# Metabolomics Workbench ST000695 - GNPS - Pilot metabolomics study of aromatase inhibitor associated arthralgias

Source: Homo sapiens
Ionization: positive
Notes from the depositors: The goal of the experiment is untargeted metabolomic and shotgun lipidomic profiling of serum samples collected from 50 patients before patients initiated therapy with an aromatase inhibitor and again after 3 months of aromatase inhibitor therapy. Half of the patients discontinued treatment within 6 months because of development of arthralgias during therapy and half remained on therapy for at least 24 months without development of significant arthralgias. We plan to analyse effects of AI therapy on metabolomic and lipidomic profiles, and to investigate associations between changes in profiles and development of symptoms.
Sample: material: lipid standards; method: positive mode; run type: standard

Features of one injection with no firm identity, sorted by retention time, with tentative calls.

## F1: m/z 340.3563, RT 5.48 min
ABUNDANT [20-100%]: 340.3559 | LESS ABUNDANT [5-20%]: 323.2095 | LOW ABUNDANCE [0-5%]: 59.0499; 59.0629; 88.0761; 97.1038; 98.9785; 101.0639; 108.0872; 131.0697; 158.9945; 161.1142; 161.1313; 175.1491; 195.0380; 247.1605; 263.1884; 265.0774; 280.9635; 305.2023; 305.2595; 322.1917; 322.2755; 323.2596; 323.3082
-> Fragments with one fitting formula: 88.0761 C4H10NO+, 59.0499 C3H7O+. Formula: undetermined. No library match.

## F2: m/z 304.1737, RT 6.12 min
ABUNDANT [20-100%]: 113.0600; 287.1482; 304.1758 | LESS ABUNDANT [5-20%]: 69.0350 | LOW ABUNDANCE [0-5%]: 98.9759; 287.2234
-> Tentatively C=C(C)C(=O)OCCOCCOCCOC(=O)C(=C)C or a related isomer (C14H22O6, [M+NH4]+). Class: Carboxylic acids and derivatives. Confidence 0.52.
Peak assignments: 113.0600 C6H9O2+ loss of C8H17NO4 | 287.1482 C14H23O6+ loss of NH3 | 304.1758 C14H26NO6+ (precursor)
Chance of each structure for C14H22O6 [M+NH4]+: C=C(C)C(=O)OCCOCCOCCOC(=O)C(=C)C: 46% | none of these: 54%

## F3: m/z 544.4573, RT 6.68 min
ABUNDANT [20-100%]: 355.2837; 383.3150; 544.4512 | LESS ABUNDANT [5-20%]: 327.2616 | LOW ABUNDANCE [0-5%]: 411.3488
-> Formula: undetermined. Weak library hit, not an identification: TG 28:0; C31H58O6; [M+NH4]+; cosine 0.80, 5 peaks.

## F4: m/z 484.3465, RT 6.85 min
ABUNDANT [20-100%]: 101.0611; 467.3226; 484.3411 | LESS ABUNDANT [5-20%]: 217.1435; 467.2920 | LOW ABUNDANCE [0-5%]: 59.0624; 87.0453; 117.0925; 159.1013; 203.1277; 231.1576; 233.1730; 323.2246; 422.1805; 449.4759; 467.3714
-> Mass differences fit NH3 to 467.3226. Fragments with one fitting formula: 101.0611 C5H9O2+, 87.0453 C4H7O2+. Ranked ion formulas (unconfirmed): C27H50NO4S+ 0.13. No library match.

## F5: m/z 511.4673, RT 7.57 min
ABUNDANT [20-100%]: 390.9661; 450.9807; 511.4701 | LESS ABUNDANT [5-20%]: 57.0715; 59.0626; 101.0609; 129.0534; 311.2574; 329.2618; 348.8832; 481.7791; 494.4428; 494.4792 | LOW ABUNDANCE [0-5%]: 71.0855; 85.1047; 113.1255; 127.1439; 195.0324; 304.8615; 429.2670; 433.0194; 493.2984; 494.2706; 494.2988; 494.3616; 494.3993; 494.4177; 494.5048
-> Mass differences fit NH3 to 494.4428. Fragments with one fitting formula: 101.0609 C5H9O2+, 71.0855 C5H11+. Formula: undetermined. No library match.

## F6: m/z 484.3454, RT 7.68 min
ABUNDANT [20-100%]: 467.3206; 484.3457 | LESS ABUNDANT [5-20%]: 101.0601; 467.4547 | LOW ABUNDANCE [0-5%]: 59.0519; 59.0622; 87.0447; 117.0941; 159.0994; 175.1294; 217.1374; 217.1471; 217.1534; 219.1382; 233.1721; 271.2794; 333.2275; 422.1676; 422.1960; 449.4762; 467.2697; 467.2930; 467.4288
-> Mass differences fit NH3 to 467.3206. Fragments with one fitting formula: 87.0447 C4H7O2+. Formula: undetermined. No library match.

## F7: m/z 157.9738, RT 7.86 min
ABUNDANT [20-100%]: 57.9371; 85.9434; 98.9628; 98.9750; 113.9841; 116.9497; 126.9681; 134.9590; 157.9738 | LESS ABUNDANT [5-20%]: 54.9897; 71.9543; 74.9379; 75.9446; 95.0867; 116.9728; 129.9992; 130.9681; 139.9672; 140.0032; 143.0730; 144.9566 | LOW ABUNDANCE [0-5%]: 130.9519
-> Likely inorganic or metal-containing ion. Confidence 0.80.

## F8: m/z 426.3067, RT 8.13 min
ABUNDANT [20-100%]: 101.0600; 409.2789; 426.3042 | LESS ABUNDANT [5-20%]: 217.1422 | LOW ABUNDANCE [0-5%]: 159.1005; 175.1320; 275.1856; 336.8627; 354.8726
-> Ion formula probably C20H44NO8+. Confidence 0.57.
Peak assignments: 101.0600 C5H9O2+ | 159.1005 C8H15O3+ | 175.1320 C9H19O3+ | 217.1422 C11H21O4+ | 409.2789 C20H41O8+ loss of NH3 | 426.3042 C20H44NO8+ (precursor)
Chance of each structure for C20H40O8 [M+NH4]+: CC(=O)OCC(C)OCC(C)OCC(C)OCC(C)OCC(C)OCC(C)O (in silico): 11% | none of these: 89%

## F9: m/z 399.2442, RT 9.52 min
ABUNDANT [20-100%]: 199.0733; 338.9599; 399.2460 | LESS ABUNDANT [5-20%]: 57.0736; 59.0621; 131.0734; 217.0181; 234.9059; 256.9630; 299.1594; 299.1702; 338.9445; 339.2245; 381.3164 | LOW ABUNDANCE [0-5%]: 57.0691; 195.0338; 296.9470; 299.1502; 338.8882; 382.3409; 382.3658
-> Mass differences fit C2H4O2 to 339.2245. Fragments with one fitting formula: 57.0691 C4H9+. Formula: undetermined. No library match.

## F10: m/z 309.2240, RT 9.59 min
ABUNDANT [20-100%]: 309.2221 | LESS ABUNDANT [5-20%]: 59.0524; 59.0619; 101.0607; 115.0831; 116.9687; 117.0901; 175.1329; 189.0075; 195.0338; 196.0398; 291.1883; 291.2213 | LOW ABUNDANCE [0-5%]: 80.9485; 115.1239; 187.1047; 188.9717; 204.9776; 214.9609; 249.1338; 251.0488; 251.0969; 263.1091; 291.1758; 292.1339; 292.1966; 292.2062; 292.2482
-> Mass differences fit NH3 to 292.1966. Fragments with one fitting formula: 115.1239 C6H15N2+, 101.0607 C5H9O2+. Formula: undetermined. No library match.

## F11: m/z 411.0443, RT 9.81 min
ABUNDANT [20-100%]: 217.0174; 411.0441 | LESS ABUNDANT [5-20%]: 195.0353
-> Ranked ion formulas (unconfirmed): C11H15N4O11S+ 0.10. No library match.

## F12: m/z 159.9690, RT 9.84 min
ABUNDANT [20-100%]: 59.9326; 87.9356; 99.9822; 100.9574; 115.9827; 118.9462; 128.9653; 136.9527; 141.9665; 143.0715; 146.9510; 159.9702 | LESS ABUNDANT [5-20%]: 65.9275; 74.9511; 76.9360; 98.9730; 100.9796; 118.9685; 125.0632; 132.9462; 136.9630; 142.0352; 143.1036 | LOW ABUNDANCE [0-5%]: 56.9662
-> Likely inorganic or metal-containing ion. Confidence 0.80.

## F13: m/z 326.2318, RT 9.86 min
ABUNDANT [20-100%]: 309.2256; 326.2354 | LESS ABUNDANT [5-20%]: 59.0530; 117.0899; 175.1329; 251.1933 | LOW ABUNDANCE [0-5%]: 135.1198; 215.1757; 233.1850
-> The ion is C18H32NO4+. This scan alone may not settle the call. Much of the strong signal is not assigned to this ion.

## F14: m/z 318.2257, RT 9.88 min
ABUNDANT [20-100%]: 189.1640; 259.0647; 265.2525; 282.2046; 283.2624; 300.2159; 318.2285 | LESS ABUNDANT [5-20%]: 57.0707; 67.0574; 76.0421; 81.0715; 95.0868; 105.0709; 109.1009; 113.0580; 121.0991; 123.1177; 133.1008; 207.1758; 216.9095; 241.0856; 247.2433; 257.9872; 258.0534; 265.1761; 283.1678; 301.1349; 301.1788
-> Mass differences fit H2O to 300.2159, 2 H2O to 282.2046. Fragments with one fitting formula: 123.1177 C9H15+, 105.0709 C8H9+, 95.0868 C7H11+, 57.0707 C4H9+. Formula: undetermined. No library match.

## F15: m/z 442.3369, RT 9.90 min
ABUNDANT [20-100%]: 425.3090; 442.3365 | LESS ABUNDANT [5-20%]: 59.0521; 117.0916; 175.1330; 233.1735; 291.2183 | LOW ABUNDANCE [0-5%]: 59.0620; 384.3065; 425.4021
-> Likely PPG (7), CC(O)COC(C)COC(C)COC(C)COC(C)COC(C)COC(C)CO or a close isomer (C21H44O8, [M+NH4]+). Class: Organooxygen compounds. Confidence 0.76.
Peak assignments: 117.0916 C6H13O2+ | 175.1330 C9H19O3+ | 233.1735 C12H25O4+ | 425.3090 C21H45O8+ loss of NH3 | 442.3365 C21H48NO8+ (precursor)
Chance of each structure for C21H44O8 [M+NH4]+: PPG (7), CC(O)COC(C)COC(C)COC(C)COC(C)COC(C)COC(C)CO: 20% | CC(O)COCC(C)OCC(C)OCC(C)OCC(C)OCC(C)OCC(C)O: 7% | OCCCOCCCOCCCOCCCOCCCOCCCOCCCO: 6% | none of these: 67%
